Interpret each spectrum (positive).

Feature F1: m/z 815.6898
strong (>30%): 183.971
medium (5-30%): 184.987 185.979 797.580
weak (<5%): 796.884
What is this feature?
Ion formula probably C47H94N2O6P+. The selected precursor is its M+2 isotope peak. Eluted at 23.3 min.

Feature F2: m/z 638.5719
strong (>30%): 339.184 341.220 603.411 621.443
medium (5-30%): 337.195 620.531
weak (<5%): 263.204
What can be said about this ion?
Ion formula C39H76NO5+; adduct and structure open. A better scan would help confirm this. Some main peaks are unassigned, so the spectrum may be mixed. Eluted at 23.4 min.

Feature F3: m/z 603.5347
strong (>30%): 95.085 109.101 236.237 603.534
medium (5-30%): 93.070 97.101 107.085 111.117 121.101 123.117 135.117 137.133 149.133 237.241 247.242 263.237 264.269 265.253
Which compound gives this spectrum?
Ion C39H71O4+, likely [M+H-H2O]+ of C39H72O5; structure open. Eluted at 23.4 min.
Assigned peaks: 603.534 precursor | 265.253 C18H33O+ | 263.237 C18H31O+ | 247.242 C18H31+ | 149.133 C11H17+ | 137.133 C10H17+ | 135.117 C10H15+ | 123.117 C9H15+ | 121.101 C9H13+ | 111.117 C8H15+ | 109.101 C8H13+ | 107.085 C8H11+ | 97.101 C7H13+ | 95.085 C7H11+ | 93.070 C7H9+

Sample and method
Mass spectrometer: LTQ Velos ETD
Method: LC-MS/MS lipidomics positive mode
Run type: pooled QC
Title: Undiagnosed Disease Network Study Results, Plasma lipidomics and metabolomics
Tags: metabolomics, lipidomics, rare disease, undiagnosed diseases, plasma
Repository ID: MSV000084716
